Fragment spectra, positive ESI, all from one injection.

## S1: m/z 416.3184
78.9787: 34, 81.0705: 48 [C6H9+], 98.9398: 37, 99.0458: 40, 107.0875: 38, 119.0857: 254 [C9H11+], 121.1028: 66 [C9H13+], 133.0992: 62,
135.1145: 74, 145.1034: 38, 147.1157: 47 [C11H15+], 159.1168: 43 [C12H15+], 161.0957: 27, 161.1336: 94 [C12H17+], 162.1375: 44, 171.1155: 27,
173.0700: 27, 175.1456: 30, 195.1380: 41 [C12H19O2+], 201.1695: 57, 215.1820: 81, 219.1776: 45, 221.1519: 50 [C14H21O2+], 241.1953: 27,
243.2122: 59 [C18H27+], 257.1518: 35, 275.1982: 41 [C18H27O2+], 303.2396: 60, 315.2352: 41, 357.2813: 1000 [C24H37O2+ (C2H5NO lost)], 358.2754: 70 [C23H36NO2+ (C3H6O lost)], 359.1603: 57,
375.2982: 38, 396.7549: 27, 414.2748: 67, 414.3237: 100
-> Best ion formula, uncertain: C26H42NO3+. Class: Steroids and steroid derivatives. This scan alone may not settle the call. Retention time: 374 s.

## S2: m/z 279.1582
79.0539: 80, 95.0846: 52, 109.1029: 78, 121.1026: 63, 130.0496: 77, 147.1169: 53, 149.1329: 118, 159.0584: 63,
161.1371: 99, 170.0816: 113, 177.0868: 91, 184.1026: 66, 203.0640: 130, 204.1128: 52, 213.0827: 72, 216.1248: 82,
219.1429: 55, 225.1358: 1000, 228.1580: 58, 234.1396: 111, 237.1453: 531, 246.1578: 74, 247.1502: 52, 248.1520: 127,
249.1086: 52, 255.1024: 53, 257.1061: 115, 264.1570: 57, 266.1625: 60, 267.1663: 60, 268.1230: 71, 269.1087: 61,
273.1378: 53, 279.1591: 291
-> Best ion formula, uncertain: C14H24NaO4+. This ion alone may not settle the call. Some main peaks are unassigned, so the spectrum may be mixed. Retention time: 376 s.

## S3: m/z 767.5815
135.1180: 36, 149.1029: 26, 149.1344: 25, 151.1143: 36, 155.0475: 25, 161.1320: 72 [C12H17+], 163.1491: 31, 167.1087: 43,
173.1366: 28, 201.1628: 30, 229.1942: 58 [C17H25+], 245.2023: 27, 257.1962: 25, 261.1855: 77 [C17H25O2+], 327.1022: 26, 337.2562: 33,
339.2713: 44 [C24H35O+], 340.2676: 68, 355.2648: 47 [C24H35O2+], 357.2801: 1000 [C24H37O2+], 358.2822: 409, 359.2900: 65, 361.1983: 35, 363.2514: 27,
373.2729: 83 [C24H37O3+], 374.2739: 31, 375.2914: 326 [C24H39O3+], 376.2965: 68, 377.2740: 40, 378.1018: 39, 379.2431: 39, 379.2777: 48,
380.2437: 32, 381.9472: 45, 391.2899: 94, 392.2847: 65
-> [M+H]+ of C48H78O7; a weak lead is CC(CCC(=O)OC1CCC2(C)C(C1)CC(O)C1C2CCC2(C)C(C(C)CCC(=O)O)CCC12)C1CCC2C3C(O)CC4CC(O)CCC4(C)C3CCC12C or something close to it. Class: Steroids and steroid derivatives. Retention time: 377 s.

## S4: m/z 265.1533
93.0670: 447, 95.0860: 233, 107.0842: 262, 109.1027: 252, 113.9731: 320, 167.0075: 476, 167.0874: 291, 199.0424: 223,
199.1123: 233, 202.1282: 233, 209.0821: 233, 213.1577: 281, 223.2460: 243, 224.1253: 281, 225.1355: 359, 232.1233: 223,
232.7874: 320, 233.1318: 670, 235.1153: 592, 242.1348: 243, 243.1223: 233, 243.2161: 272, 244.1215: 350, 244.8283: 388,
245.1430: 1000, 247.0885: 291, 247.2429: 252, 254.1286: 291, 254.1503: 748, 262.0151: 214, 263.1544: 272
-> Best ion formula, uncertain: C14H21N2O3+. This spectrum alone may not be enough to confirm it. Some main peaks are unassigned, so the spectrum may be mixed. Retention time: 382 s.

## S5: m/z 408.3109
109.1004: 61 [C8H13+], 121.1039: 81, 123.1072: 63, 133.1032: 104, 135.1188: 51, 145.1040: 47, 147.1150: 71 [C11H15+], 149.1339: 115 [C11H17+],
159.1161: 79 [C12H15+], 173.1334: 69 [C13H17+], 185.1331: 47 [C14H17+], 197.1323: 51 [C15H17+], 199.1485: 196 [C15H19+], 211.1497: 60 [C16H19+], 213.1647: 110 [C16H21+], 227.1439: 86,
245.1623: 61, 261.1848: 55 [C17H25O2+], 294.2278: 50, 309.2620: 686, 310.2616: 190, 329.8213: 52, 337.2525: 299 [C24H33O+ (H9NO3 lost)], 355.2625: 888 [C24H35O2+ (2 H2O + NH3 lost)],
356.2700: 180, 357.2705: 88, 373.2250: 60, 373.2733: 941 [C24H37O3+ (H2O + NH3 lost)], 374.2771: 243, 391.2857: 1000 [C24H39O4+ (NH3 lost)], 392.2466: 58, 392.2859: 271,
393.2870: 55, 393.7545: 59, 401.2525: 192, 401.7557: 154
-> Likely 12-Ketolithocholic acid, CC(CCC(=O)O)C1CCC2C3CCC4CC(O)CCC4(C)C3CC(=O)C12C or a close isomer (C24H38O4, [M+NH4]+). Class: Steroids and steroid derivatives. Retention time: 382 s.
Structure candidates for C24H38O4 [M+NH4]+, most likely first: 12-Ketolithocholic acid, CC(CCC(=O)O)C1CCC2C3CCC4CC(O)CCC4(C)C3CC(=O)C12C (0.47); 3a,7k-chenodeoxy-cholic-acid, CC(CCC(=O)O)C1CCC2C3C(=O)CC4CC(O)CCC4(C)C3CCC12C (0.07); 3beta-Hydroxy-11-oxo-5beta-cholan-24-oic Acid, CC(CCC(=O)O)C1CCC2C3CCC4CC(O)CCC4(C)C3C(=O)CC12C (0.04); CC(CCC(=O)O)C1CCC2C3CCC4CCCCC4(C)C3C(=O)C(O)C12C (0.03); other (0.39)

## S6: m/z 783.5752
145.0990: 31, 147.1199: 22, 149.1323: 26, 201.1629: 26, 213.1655: 25, 215.1810: 41 [C16H23+], 247.1750: 24, 309.2596: 291 [C23H33+],
310.2656: 70, 327.2689: 24, 337.2552: 61, 338.2601: 26, 339.2663: 33, 355.2643: 349 [C24H35O2+], 356.2726: 74, 357.2796: 246 [C24H37O2+],
358.2856: 46, 373.2765: 487 [C24H37O3+], 374.2773: 109, 375.2496: 23, 375.2888: 126 [C24H39O3+], 376.2845: 34, 391.2850: 1000 [C24H39O4+], 392.2895: 287,
393.2908: 28
-> Best ion formula, uncertain: C48H79O8+. This spectrum alone may not be enough to confirm it. Retention time: 384 s.
Structure candidates for C48H78O8 [M+H]+, most likely first: CC(CCC(=O)O)C1CCC2C3C(O)CC4CC(OC(=O)CCC(C)C5CCC6C7C(O)CC8CC(O)CCC8(C)C7CC(O)C56C)CCC4(C)C3CCC12C (0.17); CC(CCC(=O)OC1CCC2(C)C(C1)CC(O)C1C2CC(O)C2(C)C(C(C)CCC(=O)O)CCC12)C1CCC2C3CCC4CC(O)CCC4(C)C3CC(O)C12C (0.04); CC(CCC(=O)OC1CCC2(C)C(C1)CC(O)C1C2CC(O)C2(C)C(C(C)CCC(=O)O)CCC12)C1CCC2C3C(O)CC4CC(O)CCC4(C)C3CCC12C (0.03); other (0.76)

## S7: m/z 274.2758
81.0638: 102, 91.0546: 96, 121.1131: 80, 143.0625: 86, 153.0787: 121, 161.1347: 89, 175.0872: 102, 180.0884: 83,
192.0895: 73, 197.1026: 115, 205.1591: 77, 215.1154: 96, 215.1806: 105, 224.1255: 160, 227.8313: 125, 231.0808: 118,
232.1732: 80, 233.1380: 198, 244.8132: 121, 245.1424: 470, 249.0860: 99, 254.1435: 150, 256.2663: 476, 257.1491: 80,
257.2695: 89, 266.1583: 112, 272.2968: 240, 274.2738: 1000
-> The ion is C16H36NO2+. This scan alone may not settle the call. Some main peaks are unassigned, so the spectrum may be mixed. Retention time: 386 s.

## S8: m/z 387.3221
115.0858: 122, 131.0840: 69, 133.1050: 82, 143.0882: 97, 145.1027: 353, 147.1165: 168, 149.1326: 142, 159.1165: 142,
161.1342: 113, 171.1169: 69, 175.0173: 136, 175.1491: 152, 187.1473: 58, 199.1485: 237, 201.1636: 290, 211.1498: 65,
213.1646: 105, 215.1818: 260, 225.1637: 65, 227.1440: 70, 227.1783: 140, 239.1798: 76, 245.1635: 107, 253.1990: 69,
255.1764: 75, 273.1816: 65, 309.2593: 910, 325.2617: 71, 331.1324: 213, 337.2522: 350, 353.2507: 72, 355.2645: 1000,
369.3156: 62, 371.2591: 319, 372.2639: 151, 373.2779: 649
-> Best ion formula, uncertain: C21H43N2O4+. Some main peaks are unassigned, so the spectrum may be mixed. Retention time: 386 s.

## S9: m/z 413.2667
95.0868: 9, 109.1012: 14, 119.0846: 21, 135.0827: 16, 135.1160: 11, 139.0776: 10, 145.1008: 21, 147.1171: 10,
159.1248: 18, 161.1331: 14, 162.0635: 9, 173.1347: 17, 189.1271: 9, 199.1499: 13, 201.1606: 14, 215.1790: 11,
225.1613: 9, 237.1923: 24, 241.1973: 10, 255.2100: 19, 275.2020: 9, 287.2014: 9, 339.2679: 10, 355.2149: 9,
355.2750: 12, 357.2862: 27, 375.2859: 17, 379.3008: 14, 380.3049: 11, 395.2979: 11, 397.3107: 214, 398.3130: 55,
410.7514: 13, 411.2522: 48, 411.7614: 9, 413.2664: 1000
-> Best ion formula, uncertain: C24H38NaO4+. Retention time: 387 s.

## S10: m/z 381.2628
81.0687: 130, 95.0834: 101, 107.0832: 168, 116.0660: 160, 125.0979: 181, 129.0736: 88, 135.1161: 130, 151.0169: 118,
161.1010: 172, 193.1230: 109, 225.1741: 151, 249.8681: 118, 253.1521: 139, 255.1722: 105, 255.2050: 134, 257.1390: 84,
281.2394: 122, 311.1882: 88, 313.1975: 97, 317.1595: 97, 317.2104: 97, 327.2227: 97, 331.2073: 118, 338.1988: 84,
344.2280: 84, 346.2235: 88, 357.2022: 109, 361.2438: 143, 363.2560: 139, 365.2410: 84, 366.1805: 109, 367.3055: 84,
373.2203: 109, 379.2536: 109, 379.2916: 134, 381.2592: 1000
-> Best ion formula, uncertain: C22H37O5+. This scan alone may not settle the call. Some main peaks are unassigned, so the spectrum may be mixed. Retention time: 388 s.

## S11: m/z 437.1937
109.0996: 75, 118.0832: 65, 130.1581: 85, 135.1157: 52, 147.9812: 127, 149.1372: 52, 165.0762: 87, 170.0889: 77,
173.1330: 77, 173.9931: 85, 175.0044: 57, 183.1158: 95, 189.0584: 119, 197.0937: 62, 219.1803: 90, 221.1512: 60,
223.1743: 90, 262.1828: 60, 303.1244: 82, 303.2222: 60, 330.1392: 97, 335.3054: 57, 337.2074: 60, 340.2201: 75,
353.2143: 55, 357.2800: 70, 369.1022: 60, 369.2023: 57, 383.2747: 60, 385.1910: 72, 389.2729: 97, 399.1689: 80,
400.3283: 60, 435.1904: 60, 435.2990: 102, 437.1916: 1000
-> Best ion formula, uncertain: C24H30NaO6+. This scan alone may not settle the call. Retention time: 389 s.

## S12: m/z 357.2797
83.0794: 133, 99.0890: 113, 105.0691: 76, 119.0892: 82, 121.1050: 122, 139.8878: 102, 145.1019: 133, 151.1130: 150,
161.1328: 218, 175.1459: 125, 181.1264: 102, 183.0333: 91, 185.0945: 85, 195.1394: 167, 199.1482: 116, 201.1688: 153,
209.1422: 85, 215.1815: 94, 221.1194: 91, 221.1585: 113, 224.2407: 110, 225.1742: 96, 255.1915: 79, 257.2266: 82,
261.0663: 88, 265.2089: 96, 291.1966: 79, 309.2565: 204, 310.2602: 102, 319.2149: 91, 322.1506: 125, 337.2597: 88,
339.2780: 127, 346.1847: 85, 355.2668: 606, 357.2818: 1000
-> Best ion formula, uncertain: C24H37O2+. This scan alone may not settle the call. Retention time: 389 s.

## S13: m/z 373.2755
93.0696: 36, 95.0837: 76, 105.0643: 36, 111.0793: 37, 120.0900: 36, 130.0429: 39, 133.1033: 110, 135.1165: 37,
145.1049: 93, 153.0874: 36, 157.1038: 41, 159.1128: 60, 161.1312: 47 [C12H17+], 167.1046: 40, 171.1189: 87, 187.1522: 76,
189.1348: 50, 195.1418: 93, 199.1524: 137, 201.1617: 37, 213.1640: 83 [C16H21+], 214.1650: 40, 227.1799: 43 [C17H23+], 243.1826: 48,
245.1556: 58 [C16H21O2+], 246.1948: 39, 253.1620: 33, 273.1784: 36, 289.2283: 34, 337.2621: 95, 338.2693: 51, 355.2650: 1000 [C24H35O2+ (H2O lost)],
356.2679: 360, 357.2802: 112, 371.2557: 33, 373.2751: 767 [C24H37O3+ precursor]
-> Best ion formula, uncertain: C24H37O3+. Class: Steroids and steroid derivatives. Retention time: 391 s.

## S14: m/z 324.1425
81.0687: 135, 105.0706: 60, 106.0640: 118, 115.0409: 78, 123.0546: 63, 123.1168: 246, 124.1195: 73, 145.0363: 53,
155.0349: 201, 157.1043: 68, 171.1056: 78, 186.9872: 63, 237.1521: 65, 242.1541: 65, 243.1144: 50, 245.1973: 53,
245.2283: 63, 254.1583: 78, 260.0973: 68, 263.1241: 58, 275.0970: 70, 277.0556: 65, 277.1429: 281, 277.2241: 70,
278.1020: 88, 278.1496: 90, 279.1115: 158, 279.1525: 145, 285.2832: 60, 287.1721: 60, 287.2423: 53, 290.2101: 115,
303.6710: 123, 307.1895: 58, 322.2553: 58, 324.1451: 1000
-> Ranked ion formulas (unconfirmed): C16H22NO6+, score 0.23. Neutral losses: C2H6O to 278.1020. Retention time: 392 s.

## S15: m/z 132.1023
86.0952: 1000 [C5H12N+ (CH2O2 lost)], 112.0241: 24, 113.9648: 56, 120.0380: 51, 121.0360: 40, 132.1026: 938 [C6H14NO2+ precursor]
-> [M+H]+ of C6H13NO2; a weak lead is Leucine, CC(C)CC(N)C(=O)O or something close to it. Retention time: 393 s.
Structure candidates for C6H13NO2 [M+H]+, most likely first: Leucine, CC(C)CC(N)C(=O)O (0.64); Isoleucine, CCC(C)C(N)C(=O)O (0.06); other (0.30)

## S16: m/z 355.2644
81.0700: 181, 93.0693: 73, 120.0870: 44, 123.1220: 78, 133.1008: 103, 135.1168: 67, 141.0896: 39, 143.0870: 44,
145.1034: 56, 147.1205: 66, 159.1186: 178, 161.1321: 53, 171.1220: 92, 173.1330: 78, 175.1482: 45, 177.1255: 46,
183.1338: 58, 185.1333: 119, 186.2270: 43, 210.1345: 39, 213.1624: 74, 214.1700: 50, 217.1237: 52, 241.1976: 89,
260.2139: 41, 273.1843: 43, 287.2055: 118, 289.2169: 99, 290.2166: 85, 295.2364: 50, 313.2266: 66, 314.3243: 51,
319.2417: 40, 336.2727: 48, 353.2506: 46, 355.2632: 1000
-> Best ion formula, uncertain: C24H35O2+. Retention time: 395 s.

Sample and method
Source: Mus musculus
Acquired on: maXis
Preparation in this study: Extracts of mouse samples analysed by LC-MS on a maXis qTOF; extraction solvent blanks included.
Model: MUP-uPA
Dataset: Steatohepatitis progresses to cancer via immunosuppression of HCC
